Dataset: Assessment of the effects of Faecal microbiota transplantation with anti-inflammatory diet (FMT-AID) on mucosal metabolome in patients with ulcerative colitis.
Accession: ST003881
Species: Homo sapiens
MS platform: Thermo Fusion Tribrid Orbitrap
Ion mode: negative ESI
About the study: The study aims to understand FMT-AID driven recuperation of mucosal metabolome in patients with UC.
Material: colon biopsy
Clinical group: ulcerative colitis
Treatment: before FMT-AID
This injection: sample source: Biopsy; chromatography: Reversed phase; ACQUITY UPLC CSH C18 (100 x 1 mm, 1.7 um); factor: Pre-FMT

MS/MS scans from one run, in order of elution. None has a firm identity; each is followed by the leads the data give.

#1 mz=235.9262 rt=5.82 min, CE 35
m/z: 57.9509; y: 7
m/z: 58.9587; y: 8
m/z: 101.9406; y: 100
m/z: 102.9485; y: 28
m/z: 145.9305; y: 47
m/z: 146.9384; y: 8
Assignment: Reads as inorganic or metal-containing ion. Confidence 0.80.

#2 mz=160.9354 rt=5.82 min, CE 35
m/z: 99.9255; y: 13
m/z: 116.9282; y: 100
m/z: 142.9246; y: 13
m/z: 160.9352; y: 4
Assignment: Reads as inorganic or metal-containing ion. Confidence 0.80.

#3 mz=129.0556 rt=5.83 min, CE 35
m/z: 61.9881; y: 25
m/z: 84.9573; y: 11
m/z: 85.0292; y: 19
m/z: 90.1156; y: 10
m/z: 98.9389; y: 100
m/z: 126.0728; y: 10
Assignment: The ion is C6H9O3-. A better scan would help confirm this. Some main peaks are unassigned, so the spectrum may be mixed.

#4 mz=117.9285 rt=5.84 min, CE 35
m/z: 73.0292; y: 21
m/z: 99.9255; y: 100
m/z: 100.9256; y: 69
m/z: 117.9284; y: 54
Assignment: Reads as inorganic or metal-containing ion. Confidence 0.80.

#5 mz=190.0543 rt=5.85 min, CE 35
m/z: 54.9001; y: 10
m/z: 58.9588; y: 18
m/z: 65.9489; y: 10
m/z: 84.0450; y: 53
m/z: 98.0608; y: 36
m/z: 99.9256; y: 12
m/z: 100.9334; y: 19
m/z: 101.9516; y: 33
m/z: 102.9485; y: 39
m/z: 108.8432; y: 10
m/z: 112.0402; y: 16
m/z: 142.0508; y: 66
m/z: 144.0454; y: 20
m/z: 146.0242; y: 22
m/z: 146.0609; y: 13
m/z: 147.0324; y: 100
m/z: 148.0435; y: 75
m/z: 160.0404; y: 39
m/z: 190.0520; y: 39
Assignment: The ion is C7H12NO3S-. A better scan would help confirm this.

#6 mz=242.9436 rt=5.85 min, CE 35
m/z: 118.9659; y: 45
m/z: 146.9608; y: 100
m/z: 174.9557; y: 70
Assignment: Reads as inorganic or metal-containing ion. A better scan would help confirm this. Confidence 0.78.

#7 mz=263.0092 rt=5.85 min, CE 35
m/z: 62.9638; y: 68
m/z: 78.9588; y: 5; id: O3P-
m/z: 80.9744; y: 63; id: H2O3P-
m/z: 104.9286; y: 13
m/z: 181.0277; y: 5; id: C5H10O5P-
m/z: 199.0374; y: 100
m/z: 244.9986; y: 6; id: C5H11O7P2-
m/z: 263.0088; y: 8; id: C5H13O8P2- (precursor)
Assignment: Tentative composition C5H13O8P2-. Confidence 0.89.

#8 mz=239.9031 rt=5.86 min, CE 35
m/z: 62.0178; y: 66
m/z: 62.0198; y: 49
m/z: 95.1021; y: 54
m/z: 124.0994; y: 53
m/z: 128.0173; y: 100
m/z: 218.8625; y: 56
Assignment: Reads as inorganic or metal-containing ion. A better scan would help confirm this. Confidence 0.78.

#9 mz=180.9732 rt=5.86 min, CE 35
m/z: 54.9641; y: 6
m/z: 64.9792; y: 5
m/z: 92.9935; y: 51
m/z: 112.9853; y: 100; id: C2F3O2-
m/z: 119.8946; y: 5
m/z: 136.9834; y: 34; id: C2HF3NaO2-
Assignment: Tentatively Trifluoroacetic acid, O=C(O)C(F)(F)F (C2HF3O2, [M-H+HCOONa]-). This ion alone may not settle the call. Confidence 0.69. The spectrum may be mixed.

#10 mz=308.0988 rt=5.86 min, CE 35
m/z: 87.0084; y: 100; id: C3H3O3-
m/z: 98.0608; y: 14; id: C5H8NO-
m/z: 170.0459; y: 15; id: C7H8NO4-
m/z: 179.0969; y: 5
m/z: 243.0610; y: 4
m/z: 245.8934; y: 4
Assignment: Tentatively N-acetylneuraminate, CC(=O)NC1C(O)CC(O)(C(=O)O)OC1C(O)C(O)CO (C11H19NO9, [M-H]-). Confidence 0.52.
Structure candidates for C11H19NO9 [M-H]-, most likely first: N-acetylneuraminate, CC(=O)NC1C(O)CC(O)(C(=O)O)OC1C(O)C(O)CO: 52%; Aceneuramic acid, CC(=O)NC(C(O)CC(=O)C(=O)O)C(O)C(O)C(O)CO: 8%; none of these: 40%

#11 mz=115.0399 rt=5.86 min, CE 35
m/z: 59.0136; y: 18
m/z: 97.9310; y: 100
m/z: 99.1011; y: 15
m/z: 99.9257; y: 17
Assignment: The ion is C5H7O3-. A better scan would help confirm this. The spectrum may be mixed.

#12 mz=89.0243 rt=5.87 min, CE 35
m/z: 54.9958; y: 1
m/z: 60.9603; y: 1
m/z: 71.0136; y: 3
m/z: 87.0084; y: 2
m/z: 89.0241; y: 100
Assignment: Tentative composition C3H5O3-.

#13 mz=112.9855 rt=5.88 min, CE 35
m/z: 68.9954; y: 100; id: CF3-
m/z: 69.0343; y: 8
m/z: 84.9904; y: 8; id: CF3O-
Assignment: Likely Trifluoroacetic acid, O=C(O)C(F)(F)F (C2HF3O2, [M-H]-). Confidence 0.81.
Structure candidates for C2HF3O2 [M-H]-, most likely first: Trifluoroacetic acid, O=C(O)C(F)(F)F: 81%; none of these: 19%

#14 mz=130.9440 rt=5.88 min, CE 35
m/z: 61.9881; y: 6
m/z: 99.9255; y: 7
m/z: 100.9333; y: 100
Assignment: Reads as inorganic or metal-containing ion. Confidence 0.80.

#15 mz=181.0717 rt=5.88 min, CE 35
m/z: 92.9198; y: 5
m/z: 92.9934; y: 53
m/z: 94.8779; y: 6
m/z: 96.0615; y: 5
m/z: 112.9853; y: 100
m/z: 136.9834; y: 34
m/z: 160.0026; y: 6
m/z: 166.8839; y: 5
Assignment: Tentative composition C6H13O6-. Some main peaks are unassigned, so the spectrum may be mixed.

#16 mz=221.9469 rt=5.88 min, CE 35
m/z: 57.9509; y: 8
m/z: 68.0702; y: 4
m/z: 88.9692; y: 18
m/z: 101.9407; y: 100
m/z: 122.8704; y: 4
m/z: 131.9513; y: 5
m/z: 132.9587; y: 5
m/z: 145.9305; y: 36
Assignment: Reads as inorganic or metal-containing ion. Confidence 0.80.

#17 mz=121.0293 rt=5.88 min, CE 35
m/z: 52.0481; y: 3
m/z: 75.0084; y: 15
m/z: 92.0265; y: 34; id: C6H4O-•
m/z: 93.0343; y: 7; id: C6H5O-
m/z: 119.0862; y: 3
m/z: 121.0292; y: 100; id: C7H5O2- (precursor)
Assignment: [M-H]- of C7H6O2; a weak lead is 4-hydroxybenzaldehyde, O=Cc1ccc(O)cc1 or something close to it. Class: Organooxygen compounds. Confidence 0.64.
Structure candidates for C7H6O2 [M-H]-, most likely first: 4-hydroxybenzaldehyde, O=Cc1ccc(O)cc1: 50%; 3-Hydroxybenzaldehyde, O=Cc1cccc(O)c1: 18%; 3-(hydroxymethylidene)cyclopenta-1,4-diene-1-carbaldehyde, O=CC1=CC(=CO)C=C1: 4%; none of these: 28%

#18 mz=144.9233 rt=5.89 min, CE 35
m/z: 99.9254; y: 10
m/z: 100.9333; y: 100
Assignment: Reads as inorganic or metal-containing ion. Confidence 0.80.

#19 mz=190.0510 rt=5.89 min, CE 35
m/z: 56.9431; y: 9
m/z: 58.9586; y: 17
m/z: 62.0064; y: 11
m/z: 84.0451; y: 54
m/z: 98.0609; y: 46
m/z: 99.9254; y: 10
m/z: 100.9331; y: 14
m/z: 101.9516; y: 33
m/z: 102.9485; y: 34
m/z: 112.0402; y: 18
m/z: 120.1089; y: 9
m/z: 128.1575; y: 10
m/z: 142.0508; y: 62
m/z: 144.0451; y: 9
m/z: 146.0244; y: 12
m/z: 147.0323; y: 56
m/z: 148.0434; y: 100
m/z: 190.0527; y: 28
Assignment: The ion is C10H8NO3-. The spectrum may be mixed.
